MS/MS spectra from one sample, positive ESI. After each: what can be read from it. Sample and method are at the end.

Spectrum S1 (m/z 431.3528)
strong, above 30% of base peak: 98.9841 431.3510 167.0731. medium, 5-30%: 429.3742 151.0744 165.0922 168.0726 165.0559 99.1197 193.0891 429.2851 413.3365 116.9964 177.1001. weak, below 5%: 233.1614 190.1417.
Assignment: Ion formula probably C28H47O3+. This scan alone may not settle the call. Some main peaks are unassigned, so the spectrum may be mixed. tR 9.1 min.

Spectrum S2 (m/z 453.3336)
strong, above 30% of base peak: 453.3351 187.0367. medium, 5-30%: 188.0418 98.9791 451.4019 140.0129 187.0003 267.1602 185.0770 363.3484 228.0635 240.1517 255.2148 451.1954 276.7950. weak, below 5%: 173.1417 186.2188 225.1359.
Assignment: Ion formula probably C30H45O3+. This scan alone may not settle the call. tR 9.1 min.

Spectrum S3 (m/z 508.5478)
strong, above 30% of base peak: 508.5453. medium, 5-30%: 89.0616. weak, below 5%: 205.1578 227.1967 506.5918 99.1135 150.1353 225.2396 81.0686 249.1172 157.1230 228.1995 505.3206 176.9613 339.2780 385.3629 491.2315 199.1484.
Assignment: Ion formula probably C34H70NO+. This scan alone may not settle the call. tR 9.0 min.

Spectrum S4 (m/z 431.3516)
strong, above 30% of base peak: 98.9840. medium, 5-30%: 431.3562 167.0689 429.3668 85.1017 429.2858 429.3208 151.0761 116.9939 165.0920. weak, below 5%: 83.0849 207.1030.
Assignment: Ion formula probably C28H47O3+. This scan alone may not settle the call. Some main peaks are unassigned, so the spectrum may be mixed. tR 9.1 min.

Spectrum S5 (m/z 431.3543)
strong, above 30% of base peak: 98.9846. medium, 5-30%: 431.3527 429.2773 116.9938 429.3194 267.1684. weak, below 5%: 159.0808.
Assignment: Ion formula probably C28H47O3+. This scan alone may not settle the call. Some main peaks are unassigned, so the spectrum may be mixed. tR 9.0 min.

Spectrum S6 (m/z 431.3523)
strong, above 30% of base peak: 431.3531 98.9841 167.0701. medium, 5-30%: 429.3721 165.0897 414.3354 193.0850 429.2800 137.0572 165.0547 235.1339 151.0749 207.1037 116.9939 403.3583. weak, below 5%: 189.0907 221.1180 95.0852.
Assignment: Ion formula probably C28H47O3+. This scan alone may not settle the call. tR 9.1 min.

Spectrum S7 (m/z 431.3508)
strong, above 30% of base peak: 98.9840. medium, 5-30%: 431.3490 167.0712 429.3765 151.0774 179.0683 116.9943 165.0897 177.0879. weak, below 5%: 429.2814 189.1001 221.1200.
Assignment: Ion formula probably C28H47O3+. This scan alone may not settle the call. Some main peaks are unassigned, so the spectrum may be mixed. tR 9.1 min.

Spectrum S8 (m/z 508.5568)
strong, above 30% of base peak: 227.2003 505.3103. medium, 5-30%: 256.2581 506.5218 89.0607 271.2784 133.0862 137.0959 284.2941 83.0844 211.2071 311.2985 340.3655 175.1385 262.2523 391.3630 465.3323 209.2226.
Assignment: Small ions: 83.0844 C6H11+. tR 9.0 min.

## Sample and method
Organism: Homo sapiens
Acquired on: maXis impact HD
Sample: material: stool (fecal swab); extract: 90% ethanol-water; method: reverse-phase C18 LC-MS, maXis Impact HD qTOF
Title: American Gut Phase 1 - Metabolomics
